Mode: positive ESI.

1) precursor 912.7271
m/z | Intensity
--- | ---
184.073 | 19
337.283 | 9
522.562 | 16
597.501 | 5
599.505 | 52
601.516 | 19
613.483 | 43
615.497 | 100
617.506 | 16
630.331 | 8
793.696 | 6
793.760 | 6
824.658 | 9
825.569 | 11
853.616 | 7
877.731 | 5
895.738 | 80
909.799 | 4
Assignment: Tentative composition C56H98NO8+. (p = 0.56). Observed at 9.1 min.
Peak assignments: 824.658: C55H86NO4+ loss of CH12O4; 615.497: C39H67O5+; 613.483: C39H65O5+; 601.516: C39H69O4+; 599.505: C39H67O4+; 522.562: C35H72NO+; 184.073: C9H12O4+•

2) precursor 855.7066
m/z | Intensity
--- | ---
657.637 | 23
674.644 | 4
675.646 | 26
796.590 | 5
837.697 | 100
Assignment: Tentative composition C50H96NO9+. The selected precursor is its M+1 isotope peak. Observed at 8.2 min.

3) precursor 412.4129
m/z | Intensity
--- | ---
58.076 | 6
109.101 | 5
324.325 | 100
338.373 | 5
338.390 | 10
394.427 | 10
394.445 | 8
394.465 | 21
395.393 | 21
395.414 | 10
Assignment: Tentative composition C26H54NO2+. (p = 0.76). Observed at 7.5 min.
Peak assignments: 324.325: C21H42NO+ loss of C5H12O; 109.101: C8H13+
Chance of each structure for C26H50O2 [M+NH4]+: [(Z)-octadec-9-enyl] octanoate, CCCCCCCCC=CCCCCCCCCOC(=O)CCCCCCC (0.08); 2-methylpropyl (Z)-docos-13-enoate, CCCCCCCCC=CCCCCCCCCCCCC(=O)OCC(C)C (0.04); other (0.88)

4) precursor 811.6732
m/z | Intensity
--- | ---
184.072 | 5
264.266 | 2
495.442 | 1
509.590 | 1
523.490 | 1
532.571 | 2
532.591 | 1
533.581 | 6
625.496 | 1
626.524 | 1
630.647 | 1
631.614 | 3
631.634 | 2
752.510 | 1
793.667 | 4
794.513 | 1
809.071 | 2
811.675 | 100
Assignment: Neutral losses: H2O to 793.667, C6H12O6 to 631.614. No formula scored well. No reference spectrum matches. Observed at 10.0 min.

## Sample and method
Source: Mus musculus
Treatment: high-fat diet plus streptozotocin
Time: 16 weeks of age
Strain: C57BL/6
Material: dorsal root ganglia
Data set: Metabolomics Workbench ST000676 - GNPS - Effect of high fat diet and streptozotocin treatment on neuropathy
